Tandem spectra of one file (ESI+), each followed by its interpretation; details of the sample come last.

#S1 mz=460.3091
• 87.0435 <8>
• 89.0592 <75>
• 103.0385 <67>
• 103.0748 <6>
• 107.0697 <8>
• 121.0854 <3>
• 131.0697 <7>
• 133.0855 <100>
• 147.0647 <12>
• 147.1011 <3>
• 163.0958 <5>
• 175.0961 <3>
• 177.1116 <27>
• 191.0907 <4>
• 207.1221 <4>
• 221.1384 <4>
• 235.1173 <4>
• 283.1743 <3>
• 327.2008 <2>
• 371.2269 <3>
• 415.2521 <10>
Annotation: [M+NH4]+ of C20H42O10; best candidate, uncertain: PEG-10EO, CCOCCOCCOCCOCCOCCOCCOCCOCCOCCO. Likely class: Organooxygen compounds. (p = 0.52). Retention time: 4.9 min.
Assigned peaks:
m/z 415.2521 C18H39O10+
m/z 235.1173 C10H19O6+
m/z 207.1221 C9H19O5+
m/z 177.1116 C8H17O4+
m/z 163.0958 C7H15O4+
m/z 147.0647 C6H11O4+
m/z 133.0855 C6H13O3+
m/z 131.0697 C6H11O3+
m/z 107.0697 C4H11O3+
m/z 103.0748 C5H11O2+
m/z 103.0385 C4H7O3+
m/z 89.0592 C4H9O2+
m/z 87.0435 C4H7O2+
Ranked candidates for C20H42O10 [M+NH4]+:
52% PEG-10EO, CCOCCOCCOCCOCCOCCOCCOCCOCCOCCO
48% none of these

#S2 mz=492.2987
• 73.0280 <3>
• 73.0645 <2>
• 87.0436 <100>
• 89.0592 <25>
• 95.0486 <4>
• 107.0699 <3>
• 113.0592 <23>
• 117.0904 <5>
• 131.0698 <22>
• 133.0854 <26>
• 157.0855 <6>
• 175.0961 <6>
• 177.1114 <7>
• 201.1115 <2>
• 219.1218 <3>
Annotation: [M+NH4]+ of C20H42O12; a weak lead is OCCOCCOCCOCCOCCOOCCOCCOCCOCCOCCO or something close to it. Likely class: Organooxygen compounds. (p = 0.52). Retention time: 4.9 min.
Assigned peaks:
m/z 177.1114 C8H17O4+
m/z 175.0961 C8H15O4+
m/z 157.0855 C8H13O3+
m/z 133.0854 C6H13O3+
m/z 131.0698 C6H11O3+
m/z 117.0904 C6H13O2+
m/z 113.0592 C6H9O2+
m/z 95.0486 C6H7O+
m/z 89.0592 C4H9O2+
m/z 87.0436 C4H7O2+
Ranked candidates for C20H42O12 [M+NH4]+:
20% OCCOCCOCCOCCOCCOOCCOCCOCCOCCOCCO
80% none of these

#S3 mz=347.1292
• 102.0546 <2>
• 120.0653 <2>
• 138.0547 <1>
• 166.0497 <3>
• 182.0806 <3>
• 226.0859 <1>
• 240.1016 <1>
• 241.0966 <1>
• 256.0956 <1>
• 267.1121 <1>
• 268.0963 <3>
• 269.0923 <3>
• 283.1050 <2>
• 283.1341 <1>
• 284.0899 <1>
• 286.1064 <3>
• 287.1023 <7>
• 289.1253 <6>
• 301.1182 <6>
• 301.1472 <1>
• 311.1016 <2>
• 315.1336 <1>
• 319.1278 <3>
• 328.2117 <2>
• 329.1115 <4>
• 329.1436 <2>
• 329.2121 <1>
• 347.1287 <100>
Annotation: Probably not a sample metabolite as such: calcium adduct ion, CaC13H27N2O4S+. (p = 0.54). Retention time: 4.9 min.

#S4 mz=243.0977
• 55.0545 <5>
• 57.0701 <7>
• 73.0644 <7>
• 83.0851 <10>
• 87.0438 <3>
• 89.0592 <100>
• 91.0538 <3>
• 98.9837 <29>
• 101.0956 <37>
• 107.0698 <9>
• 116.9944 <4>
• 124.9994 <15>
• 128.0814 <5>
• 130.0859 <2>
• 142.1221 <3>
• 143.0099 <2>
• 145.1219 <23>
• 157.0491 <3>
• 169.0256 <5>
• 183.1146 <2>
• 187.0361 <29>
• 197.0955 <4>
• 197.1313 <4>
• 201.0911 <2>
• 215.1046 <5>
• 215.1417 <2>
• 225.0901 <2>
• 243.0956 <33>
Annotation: [M+H]+ of C8H19O6P; best candidate, uncertain: 2-(2-butoxyethoxy)ethyl dihydrogen phosphate, CCCCOCCOCCOP(=O)(O)O. Likely class: Organic phosphoric acids and derivatives. (p = 0.67). Retention time: 4.9 min.
Assigned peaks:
m/z 243.0956 precursor
m/z 187.0361 C4H12O6P+
m/z 169.0256 C4H10O5P+
m/z 145.1219 C8H17O2+
m/z 124.9994 C2H6O4P+
m/z 107.0698 C4H11O3+
m/z 101.0956 C6H13O+
m/z 98.9837 H4O4P+
m/z 89.0592 C4H9O2+
m/z 83.0851 C6H11+
m/z 73.0644 C4H9O+
m/z 57.0701 C4H9+
m/z 55.0545 C4H7+
Ranked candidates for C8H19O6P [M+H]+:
67% 2-(2-butoxyethoxy)ethyl dihydrogen phosphate, CCCCOCCOCCOP(=O)(O)O
33% none of these

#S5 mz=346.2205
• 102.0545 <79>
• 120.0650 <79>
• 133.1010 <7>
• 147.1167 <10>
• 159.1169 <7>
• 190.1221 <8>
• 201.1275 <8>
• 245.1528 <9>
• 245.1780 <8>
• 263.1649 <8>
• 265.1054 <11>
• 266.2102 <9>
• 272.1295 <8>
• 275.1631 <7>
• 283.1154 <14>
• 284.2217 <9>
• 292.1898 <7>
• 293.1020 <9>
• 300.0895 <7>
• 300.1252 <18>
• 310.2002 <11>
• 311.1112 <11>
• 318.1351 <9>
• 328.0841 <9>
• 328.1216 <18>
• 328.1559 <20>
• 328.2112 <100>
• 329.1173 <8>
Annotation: Likely formula C17H31NO6 ([M+H]+, ion C17H32NO6+). (p = 0.76). Retention time: 5.0 min.
Assigned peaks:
m/z 328.2112 C17H30NO5+
m/z 310.2002 C17H28NO4+
m/z 292.1898 C17H26NO3+
m/z 284.2217 C16H30NO3+
m/z 275.1631 C17H23O3+
m/z 266.2102 C16H28NO2+
m/z 245.1528 C16H21O2+
m/z 201.1275 C14H17O+
m/z 190.1221 C12H16NO+
m/z 159.1169 C12H15+
m/z 147.1167 C11H15+
m/z 133.1010 C10H13+
m/z 120.0650 C4H10NO3+
m/z 102.0545 C4H8NO2+

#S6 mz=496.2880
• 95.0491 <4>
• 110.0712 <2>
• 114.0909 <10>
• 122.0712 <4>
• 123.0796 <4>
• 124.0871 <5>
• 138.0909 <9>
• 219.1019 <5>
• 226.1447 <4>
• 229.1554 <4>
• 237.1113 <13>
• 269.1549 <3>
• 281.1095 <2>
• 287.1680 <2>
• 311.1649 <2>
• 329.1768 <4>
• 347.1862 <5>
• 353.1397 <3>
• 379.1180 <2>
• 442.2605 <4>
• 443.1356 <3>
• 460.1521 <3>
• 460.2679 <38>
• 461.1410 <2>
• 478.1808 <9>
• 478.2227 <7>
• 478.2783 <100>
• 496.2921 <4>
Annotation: Likely formula C26H41NO8 ([M+H]+, ion C26H42NO8+). (p = 0.83). Retention time: 5.0 min.
Assigned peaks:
m/z 496.2921 precursor
m/z 478.2783 C26H40NO7+
m/z 460.2679 C26H38NO6+
m/z 237.1113 C13H17O4+
m/z 138.0909 C8H12NO+
m/z 114.0909 C6H12NO+

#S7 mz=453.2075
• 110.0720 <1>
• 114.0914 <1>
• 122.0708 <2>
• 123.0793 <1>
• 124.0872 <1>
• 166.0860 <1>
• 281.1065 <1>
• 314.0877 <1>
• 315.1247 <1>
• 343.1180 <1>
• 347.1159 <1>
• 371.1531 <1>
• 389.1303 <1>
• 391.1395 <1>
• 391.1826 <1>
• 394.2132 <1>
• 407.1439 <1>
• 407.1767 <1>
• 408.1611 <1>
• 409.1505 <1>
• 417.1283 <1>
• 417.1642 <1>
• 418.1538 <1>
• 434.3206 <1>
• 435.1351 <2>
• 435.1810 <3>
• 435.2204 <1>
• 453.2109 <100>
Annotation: Best ion formula, uncertain: C18H38KO10+. This ion alone may not settle the call. Retention time: 5.1 min.

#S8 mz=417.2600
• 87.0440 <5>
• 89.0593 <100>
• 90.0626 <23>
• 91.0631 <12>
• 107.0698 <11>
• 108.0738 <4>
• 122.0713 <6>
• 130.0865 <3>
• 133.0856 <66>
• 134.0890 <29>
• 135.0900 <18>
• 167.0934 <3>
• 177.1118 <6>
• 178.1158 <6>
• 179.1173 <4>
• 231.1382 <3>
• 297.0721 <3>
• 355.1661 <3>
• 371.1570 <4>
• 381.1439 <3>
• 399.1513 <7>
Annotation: Formula candidates: C25H37O5+, score 0.11. Fragments with one fitting formula: 133.0856 C6H13O3+, 122.0713 C6H8N3+, 107.0698 C4H11O3+, 89.0593 C4H9O2+. Possible markers: 133.0856 (polyethylene glycol unit), 89.0593 (polyethylene glycol unit). Retention time: 5.1 min.

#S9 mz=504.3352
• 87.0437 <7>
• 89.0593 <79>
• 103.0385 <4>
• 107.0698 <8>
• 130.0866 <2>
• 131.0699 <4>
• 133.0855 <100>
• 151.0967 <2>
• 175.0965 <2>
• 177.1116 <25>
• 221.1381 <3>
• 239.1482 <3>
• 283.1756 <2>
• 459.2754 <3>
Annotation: [M+NH4]+ of C22H46O11; best candidate, uncertain: CCOCCOCCOCCOCCOCCOCCOCCOCCOCCOCCO. Likely class: Organooxygen compounds. (p = 0.64). Retention time: 5.2 min.
Assigned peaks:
m/z 177.1116 C8H17O4+
m/z 133.0855 C6H13O3+
m/z 131.0699 C6H11O3+
m/z 107.0698 C4H11O3+
m/z 89.0593 C4H9O2+
m/z 87.0437 C4H7O2+
Ranked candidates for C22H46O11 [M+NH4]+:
64% CCOCCOCCOCCOCCOCCOCCOCCOCCOCCOCCO
3% OCCOCCOCCOCCOCCCCOCCOCCOCCOCCOCCO
33% none of these

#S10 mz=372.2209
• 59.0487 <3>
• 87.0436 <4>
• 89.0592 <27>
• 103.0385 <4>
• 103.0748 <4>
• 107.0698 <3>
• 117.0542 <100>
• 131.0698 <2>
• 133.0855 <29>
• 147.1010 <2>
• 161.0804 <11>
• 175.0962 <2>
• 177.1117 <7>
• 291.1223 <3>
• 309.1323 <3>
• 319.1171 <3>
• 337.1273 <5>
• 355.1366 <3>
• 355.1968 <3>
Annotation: [M+NH4]+ of C15H30O9, probably COC(=O)COCCOCCOCCOCCOCCOCCO. Likely class: Carboxylic acids and derivatives. (p = 0.73). Retention time: 5.3 min.
Assigned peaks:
m/z 177.1117 C8H17O4+
m/z 161.0804 C7H13O4+
m/z 133.0855 C6H13O3+
m/z 117.0542 C5H9O3+
m/z 103.0748 C5H11O2+
m/z 103.0385 C4H7O3+
m/z 89.0592 C4H9O2+
Ranked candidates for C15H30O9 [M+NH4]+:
73% COC(=O)COCCOCCOCCOCCOCCOCCO
5% O=C(O)CCOCCOCCOCCOCCOCCOCCO
22% none of these

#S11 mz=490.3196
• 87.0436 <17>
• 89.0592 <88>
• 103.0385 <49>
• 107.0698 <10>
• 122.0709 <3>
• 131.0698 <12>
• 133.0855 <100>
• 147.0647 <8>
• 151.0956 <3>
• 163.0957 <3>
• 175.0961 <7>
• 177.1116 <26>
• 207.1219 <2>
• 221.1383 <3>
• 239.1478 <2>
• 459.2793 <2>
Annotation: [M+NH4]+ of C21H44O11; best candidate, uncertain: COCCOCCOCCOCCOCCOCCOCCOCCOCCOCCO. Likely class: Organooxygen compounds. (p = 0.53). Retention time: 5.3 min.
Assigned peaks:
m/z 177.1116 C8H17O4+
m/z 175.0961 C8H15O4+
m/z 147.0647 C6H11O4+
m/z 133.0855 C6H13O3+
m/z 131.0698 C6H11O3+
m/z 107.0698 C4H11O3+
m/z 103.0385 C4H7O3+
m/z 89.0592 C4H9O2+
m/z 87.0436 C4H7O2+
Ranked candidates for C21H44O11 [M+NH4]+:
53% COCCOCCOCCOCCOCCOCCOCCOCCOCCOCCO
47% none of these

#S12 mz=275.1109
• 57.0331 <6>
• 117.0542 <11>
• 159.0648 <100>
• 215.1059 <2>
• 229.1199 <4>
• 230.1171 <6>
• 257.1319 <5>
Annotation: Best ion formula, uncertain: C12H19O7+. (p = 0.61). Retention time: 5.4 min.
Assigned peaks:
m/z 159.0648 C7H11O4+
m/z 117.0542 C5H9O3+
m/z 57.0331 C3H5O+
Ranked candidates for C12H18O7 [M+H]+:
20% 2,3-diacetyloxypropyl 4-oxopentanoate, CC(=O)CCC(=O)OCC(COC(C)=O)OC(C)=O
9% CC(=O)CCC(=O)OC(COC(C)=O)COC(C)=O (in silico)
71% none of these

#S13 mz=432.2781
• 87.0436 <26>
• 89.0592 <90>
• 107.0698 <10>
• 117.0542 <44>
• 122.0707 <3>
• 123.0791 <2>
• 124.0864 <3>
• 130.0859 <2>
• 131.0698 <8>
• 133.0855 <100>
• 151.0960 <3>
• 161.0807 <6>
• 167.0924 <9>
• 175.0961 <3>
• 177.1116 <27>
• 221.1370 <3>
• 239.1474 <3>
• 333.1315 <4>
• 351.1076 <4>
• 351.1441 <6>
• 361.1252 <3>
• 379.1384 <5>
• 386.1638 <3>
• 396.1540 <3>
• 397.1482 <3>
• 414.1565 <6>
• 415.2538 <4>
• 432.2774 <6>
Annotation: [M+NH4]+ of C18H38O10, probably Nonaethylene glycol, OCCOCCOCCOCCOCCOCCOCCOCCOCCO. Likely class: Organooxygen compounds. (p = 0.84). Retention time: 5.4 min.
Assigned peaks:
m/z 432.2774 precursor
m/z 415.2538 C18H39O10+
m/z 177.1116 C8H17O4+
m/z 161.0807 C7H13O4+
m/z 133.0855 C6H13O3+
m/z 131.0698 C6H11O3+
m/z 117.0542 C5H9O3+
m/z 107.0698 C4H11O3+
m/z 89.0592 C4H9O2+
m/z 87.0436 C4H7O2+
Ranked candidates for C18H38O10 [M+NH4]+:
84% Nonaethylene glycol, OCCOCCOCCOCCOCCOCCOCCOCCOCCO
16% none of these

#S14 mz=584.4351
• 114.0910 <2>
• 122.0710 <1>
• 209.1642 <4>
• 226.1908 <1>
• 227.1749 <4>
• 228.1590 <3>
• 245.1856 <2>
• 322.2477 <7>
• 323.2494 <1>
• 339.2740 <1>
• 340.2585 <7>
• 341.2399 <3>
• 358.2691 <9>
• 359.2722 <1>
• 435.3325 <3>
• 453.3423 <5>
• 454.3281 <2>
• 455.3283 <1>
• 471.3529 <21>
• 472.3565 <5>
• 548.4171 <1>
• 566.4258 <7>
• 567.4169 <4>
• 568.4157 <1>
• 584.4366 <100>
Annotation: [M+H]+ of C30H57N5O6, probably NCCCCCC(=O)NCCCCCC(=O)NCCCCCC(=O)NCCCCCC(=O)NCCCCCC(=O)O. (p = 0.74). Retention time: 5.5 min.
Assigned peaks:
m/z 584.4366 precursor
m/z 566.4258 C30H56N5O5+
m/z 471.3529 C24H47N4O5+
m/z 453.3423 C24H45N4O4+
m/z 435.3325 C24H43N4O3+
m/z 358.2691 C18H36N3O4+
m/z 341.2399 C16H31N5O3+•
m/z 340.2585 C18H34N3O3+
m/z 322.2477 C18H32N3O2+
m/z 245.1856 C12H25N2O3+
m/z 228.1590 C12H22NO3+
m/z 227.1749 C12H23N2O2+
m/z 209.1642 C12H21N2O+
m/z 122.0710 C6H8N3+
m/z 114.0910 C6H12NO+
Ranked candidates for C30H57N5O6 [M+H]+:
74% NCCCCCC(=O)NCCCCCC(=O)NCCCCCC(=O)NCCCCCC(=O)NCCCCCC(=O)O
26% none of these

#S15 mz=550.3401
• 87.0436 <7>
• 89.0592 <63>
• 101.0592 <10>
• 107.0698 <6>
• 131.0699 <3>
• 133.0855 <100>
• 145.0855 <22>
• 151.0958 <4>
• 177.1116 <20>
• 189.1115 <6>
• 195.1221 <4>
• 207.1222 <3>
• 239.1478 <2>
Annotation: [M+NH4]+ of C23H48O13; a weak lead is OCCOCCOCCOCC(COCCOCCO)(COCCOCCO)COCCOCCO or something close to it. (p = 0.52). Retention time: 5.5 min.
Assigned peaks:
m/z 195.1221 C8H19O5+
m/z 189.1115 C9H17O4+
m/z 177.1116 C8H17O4+
m/z 145.0855 C7H13O3+
m/z 133.0855 C6H13O3+
m/z 107.0698 C4H11O3+
m/z 101.0592 C5H9O2+
m/z 89.0592 C4H9O2+
m/z 87.0436 C4H7O2+

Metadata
Source given for the study: environmental samples
Mass spectrometer: LTQ Orbitrap Elite
Material: bulk seawater dissolved organic matter
Extract: solid phase extraction, PPL 200 mg
Study: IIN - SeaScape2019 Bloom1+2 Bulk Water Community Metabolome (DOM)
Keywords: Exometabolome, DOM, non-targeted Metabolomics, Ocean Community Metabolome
